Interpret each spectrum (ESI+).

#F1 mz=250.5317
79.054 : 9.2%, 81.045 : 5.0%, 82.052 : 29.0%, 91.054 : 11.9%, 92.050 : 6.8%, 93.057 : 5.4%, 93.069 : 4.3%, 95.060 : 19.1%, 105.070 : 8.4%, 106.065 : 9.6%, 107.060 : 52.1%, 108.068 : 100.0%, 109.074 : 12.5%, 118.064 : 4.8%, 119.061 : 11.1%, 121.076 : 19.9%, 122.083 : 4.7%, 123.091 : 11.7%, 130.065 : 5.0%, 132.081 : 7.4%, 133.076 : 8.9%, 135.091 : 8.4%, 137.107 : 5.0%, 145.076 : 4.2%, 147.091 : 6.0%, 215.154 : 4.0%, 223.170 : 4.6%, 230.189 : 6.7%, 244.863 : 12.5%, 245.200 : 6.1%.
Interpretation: No annotation. tR 451 s.

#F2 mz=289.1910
79.054 : 8.2% C6H7+, 81.044 : 6.6% C4H5N2+, 82.052 : 20.2%, 91.054 : 11.6% C7H7+, 95.060 : 10.9% C5H7N2+, 105.070 : 6.6% C8H9+, 106.065 : 5.3% C7H8N+, 107.060 : 42.1% C6H7N2+, 108.068 : 100.0%, 109.073 : 8.8%, 117.069 : 5.0% C9H9+, 119.060 : 12.0% C7H7N2+, 121.075 : 12.2%, 132.068 : 6.4%, 133.076 : 10.5%, 135.091 : 5.0%, 145.076 : 5.2%, 147.091 : 5.5%, 159.092 : 5.3%, 161.107 : 4.5%, 210.165 : 5.3%, 215.154 : 9.1% C14H19N2+ (loss of C3H6O2), 223.169 : 5.7% C14H23O2+ (loss of C3H2N2), 244.175 : 43.6%, 281.202 : 4.3%, 287.206 : 4.7%.
Interpretation: Likely formula C17H24N2O2 ([M+H]+, ion C17H25N2O2+). tR 451 s.

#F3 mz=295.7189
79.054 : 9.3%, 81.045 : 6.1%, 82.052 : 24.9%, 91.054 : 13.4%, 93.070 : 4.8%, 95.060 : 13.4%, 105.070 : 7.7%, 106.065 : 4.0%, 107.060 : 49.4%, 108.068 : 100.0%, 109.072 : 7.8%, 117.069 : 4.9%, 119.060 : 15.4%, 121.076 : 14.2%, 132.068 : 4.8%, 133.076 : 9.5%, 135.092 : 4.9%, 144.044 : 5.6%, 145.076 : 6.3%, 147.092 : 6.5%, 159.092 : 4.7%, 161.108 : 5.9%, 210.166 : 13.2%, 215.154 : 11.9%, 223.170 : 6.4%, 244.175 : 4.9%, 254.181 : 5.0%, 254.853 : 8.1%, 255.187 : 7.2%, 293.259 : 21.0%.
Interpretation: By mass alone: 95.060 C5H7N2+, 91.054 C7H7+, 81.045 C4H5N2+, 79.054 C6H7+. tR 452 s.

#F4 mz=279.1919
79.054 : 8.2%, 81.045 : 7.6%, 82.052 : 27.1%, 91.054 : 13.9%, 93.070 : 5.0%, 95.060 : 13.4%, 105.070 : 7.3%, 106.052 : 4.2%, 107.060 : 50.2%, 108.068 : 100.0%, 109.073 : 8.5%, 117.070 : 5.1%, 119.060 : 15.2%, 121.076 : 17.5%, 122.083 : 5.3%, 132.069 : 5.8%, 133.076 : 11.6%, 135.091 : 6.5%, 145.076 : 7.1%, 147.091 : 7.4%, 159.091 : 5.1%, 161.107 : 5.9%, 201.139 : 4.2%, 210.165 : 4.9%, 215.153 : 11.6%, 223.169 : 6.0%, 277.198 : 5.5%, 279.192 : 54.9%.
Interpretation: By mass alone: 79.054 C6H7+. tR 452 s.

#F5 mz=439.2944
79.054 : 6.0% C6H7+, 81.044 : 5.2% C4H5N2+, 82.052 : 12.9%, 91.054 : 8.2% C7H7+, 95.061 : 12.0% C5H7N2+, 105.070 : 6.5% C8H9+, 107.060 : 36.5% C6H7N2+, 108.068 : 100.0%, 109.073 : 8.9%, 119.060 : 16.7% C7H7N2+, 121.076 : 16.1%, 122.083 : 6.6%, 132.068 : 5.4%, 133.075 : 11.2%, 135.092 : 6.4%, 145.076 : 7.1%, 147.091 : 7.3%, 148.099 : 6.7%, 149.107 : 4.6% C9H13N2+, 159.091 : 6.2%, 161.107 : 8.4%, 173.107 : 4.7% C11H13N2+, 174.115 : 6.0%, 175.121 : 4.0% C11H15N2+, 187.122 : 4.5% C12H15N2+, 201.138 : 5.5% C13H17N2+, 215.153 : 5.2% C14H19N2+, 241.170 : 5.7% C16H21N2+, 389.258 : 78.2% C26H33N2O+ (loss of CH6O2), 390.262 : 22.7%, 391.270 : 4.3%, 421.285 : 5.0% C27H37N2O2+ (loss of H2O), 423.298 : 4.0%, 429.301 : 4.5%, 437.286 : 4.0%, 439.296 : 14.7% precursor.
Interpretation: Ion formula probably C27H39N2O3+. tR 455 s.

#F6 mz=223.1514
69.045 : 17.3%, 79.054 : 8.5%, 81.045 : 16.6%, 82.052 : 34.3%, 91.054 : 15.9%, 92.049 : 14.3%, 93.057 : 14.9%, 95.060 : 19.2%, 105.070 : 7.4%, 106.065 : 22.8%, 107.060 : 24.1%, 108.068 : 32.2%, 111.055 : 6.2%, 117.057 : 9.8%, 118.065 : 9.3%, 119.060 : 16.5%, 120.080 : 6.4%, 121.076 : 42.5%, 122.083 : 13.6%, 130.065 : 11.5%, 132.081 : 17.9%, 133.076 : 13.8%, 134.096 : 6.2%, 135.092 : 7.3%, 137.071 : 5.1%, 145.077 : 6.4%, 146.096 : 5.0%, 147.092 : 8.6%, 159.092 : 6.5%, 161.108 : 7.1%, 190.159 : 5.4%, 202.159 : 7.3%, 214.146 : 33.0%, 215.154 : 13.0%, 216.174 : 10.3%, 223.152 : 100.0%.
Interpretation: By mass alone: 105.070 C8H9+, 91.054 C7H7+, 69.045 C3H5N2+. Possible markers: 91.054 (benzyl or tropylium). tR 462 s.

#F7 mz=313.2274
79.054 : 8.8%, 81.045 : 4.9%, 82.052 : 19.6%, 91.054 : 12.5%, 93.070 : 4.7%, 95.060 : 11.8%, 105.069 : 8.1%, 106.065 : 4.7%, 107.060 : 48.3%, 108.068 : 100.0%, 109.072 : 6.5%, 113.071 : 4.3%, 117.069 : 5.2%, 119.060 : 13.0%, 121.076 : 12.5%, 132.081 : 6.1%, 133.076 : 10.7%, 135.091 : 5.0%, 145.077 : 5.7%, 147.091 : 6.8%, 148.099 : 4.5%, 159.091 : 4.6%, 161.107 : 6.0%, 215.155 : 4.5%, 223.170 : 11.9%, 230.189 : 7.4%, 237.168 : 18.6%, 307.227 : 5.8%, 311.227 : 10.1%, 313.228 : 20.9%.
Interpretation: By mass alone: 117.069 C9H9+, 105.069 C8H9+, 95.060 C5H7N2+, 91.054 C7H7+, 79.054 C6H7+. Candidate ion formulas, none certain: C20H29N2O+ 0.24. tR 470 s.

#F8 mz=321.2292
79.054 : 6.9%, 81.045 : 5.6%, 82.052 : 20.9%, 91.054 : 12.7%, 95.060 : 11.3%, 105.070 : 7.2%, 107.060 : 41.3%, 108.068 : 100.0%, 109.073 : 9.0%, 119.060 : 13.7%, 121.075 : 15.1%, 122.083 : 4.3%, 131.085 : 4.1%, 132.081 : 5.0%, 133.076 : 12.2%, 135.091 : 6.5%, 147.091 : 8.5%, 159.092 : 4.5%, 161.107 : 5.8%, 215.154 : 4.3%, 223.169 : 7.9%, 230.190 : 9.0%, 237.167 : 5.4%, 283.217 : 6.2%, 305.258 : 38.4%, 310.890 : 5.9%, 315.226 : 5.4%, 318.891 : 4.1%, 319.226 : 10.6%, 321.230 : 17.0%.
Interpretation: By mass alone: 105.070 C8H9+, 95.060 C5H7N2+, 91.054 C7H7+, 81.045 C4H5N2+, 79.054 C6H7+. tR 475 s.

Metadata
Sample origin: Spongionella (sponge)
Preparation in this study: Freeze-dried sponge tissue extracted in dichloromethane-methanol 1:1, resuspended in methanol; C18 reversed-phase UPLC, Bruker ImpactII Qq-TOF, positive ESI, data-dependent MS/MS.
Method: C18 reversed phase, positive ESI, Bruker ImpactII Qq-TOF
Setting: Solomon Islands
Extract: dichloromethane-methanol (1:1)
Material: frozen sponge tissue
Dataset: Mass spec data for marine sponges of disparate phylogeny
